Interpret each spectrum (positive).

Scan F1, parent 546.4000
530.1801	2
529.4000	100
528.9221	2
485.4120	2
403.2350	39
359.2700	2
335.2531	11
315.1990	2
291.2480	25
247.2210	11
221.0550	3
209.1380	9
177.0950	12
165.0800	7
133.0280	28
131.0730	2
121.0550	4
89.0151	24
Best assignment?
The ion is C29H56NO8+. This scan alone may not settle the call. Retention time: 136 s.

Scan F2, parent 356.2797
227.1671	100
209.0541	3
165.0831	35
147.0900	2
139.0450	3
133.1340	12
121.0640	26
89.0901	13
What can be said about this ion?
The ion is C20H38NO4+. This scan alone may not settle the call. Some main peaks are unassigned, so the spectrum may be mixed. Retention time: 138 s.

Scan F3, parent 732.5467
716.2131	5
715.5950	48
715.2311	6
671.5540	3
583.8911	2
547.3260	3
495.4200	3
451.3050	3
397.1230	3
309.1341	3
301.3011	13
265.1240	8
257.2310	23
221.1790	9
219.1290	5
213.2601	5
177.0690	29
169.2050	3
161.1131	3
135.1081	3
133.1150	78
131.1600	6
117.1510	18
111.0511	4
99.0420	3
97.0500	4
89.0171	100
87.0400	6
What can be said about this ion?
The ion is C36H78NO13+. This scan alone may not settle the call. Some main peaks are unassigned, so the spectrum may be mixed. Retention time: 138 s.

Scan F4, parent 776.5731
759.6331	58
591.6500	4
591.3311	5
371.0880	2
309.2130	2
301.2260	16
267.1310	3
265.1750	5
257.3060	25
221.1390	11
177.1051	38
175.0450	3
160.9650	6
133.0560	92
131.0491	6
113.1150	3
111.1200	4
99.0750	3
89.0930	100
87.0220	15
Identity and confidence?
Best ion formula, uncertain: C38H82NO14+. This scan alone may not settle the call. Some main peaks are unassigned, so the spectrum may be mixed. Retention time: 139 s.

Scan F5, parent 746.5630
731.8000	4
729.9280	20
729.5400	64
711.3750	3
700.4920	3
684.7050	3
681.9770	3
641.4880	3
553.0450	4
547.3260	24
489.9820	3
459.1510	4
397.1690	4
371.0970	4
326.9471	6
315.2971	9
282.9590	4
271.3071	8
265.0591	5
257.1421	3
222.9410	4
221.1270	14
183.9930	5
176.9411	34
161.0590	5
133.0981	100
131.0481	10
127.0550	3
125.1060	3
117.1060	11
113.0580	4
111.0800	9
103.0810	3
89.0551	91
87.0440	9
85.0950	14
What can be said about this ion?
Fragments with one fitting formula: 111.0800 C7H11O+, 87.0440 C4H7O2+. No formula scored well. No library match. Retention time: 145 s.

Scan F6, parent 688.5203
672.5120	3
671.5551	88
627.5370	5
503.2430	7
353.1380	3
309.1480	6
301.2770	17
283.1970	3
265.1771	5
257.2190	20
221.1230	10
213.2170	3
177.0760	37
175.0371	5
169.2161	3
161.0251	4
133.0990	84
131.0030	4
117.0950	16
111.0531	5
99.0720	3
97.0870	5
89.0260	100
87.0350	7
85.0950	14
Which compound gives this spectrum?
The ion is C34H74NO12+. This scan alone may not settle the call. Retention time: 146 s.

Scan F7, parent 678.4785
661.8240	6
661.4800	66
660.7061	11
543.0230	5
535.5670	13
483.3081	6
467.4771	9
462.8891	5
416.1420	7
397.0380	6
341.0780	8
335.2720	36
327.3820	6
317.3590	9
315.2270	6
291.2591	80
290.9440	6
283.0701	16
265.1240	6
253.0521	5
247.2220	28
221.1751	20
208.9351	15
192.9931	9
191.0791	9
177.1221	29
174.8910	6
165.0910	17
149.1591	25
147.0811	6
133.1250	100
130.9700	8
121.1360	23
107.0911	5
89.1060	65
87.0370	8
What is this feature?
Best ion formula, uncertain: C35H68NO11+. This scan alone may not settle the call. Some main peaks are unassigned, so the spectrum may be mixed. Retention time: 146 s.

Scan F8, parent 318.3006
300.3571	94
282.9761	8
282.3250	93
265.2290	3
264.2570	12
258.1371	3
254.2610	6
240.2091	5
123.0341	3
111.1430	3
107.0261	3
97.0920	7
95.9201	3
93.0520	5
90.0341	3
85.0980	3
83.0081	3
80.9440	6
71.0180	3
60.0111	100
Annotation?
Best ion formula, uncertain: C18H40NO3+. This scan alone may not settle the call. Retention time: 147 s.

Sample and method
Species: Komagataella phaffii
Acquired on: Orbitrap ID-X
Material: yeast cells
Method: reverse phase, positive mode, MSn (MS3) on Orbitrap ID-X
Data set: Komagataella phaffii lipids RP IDX
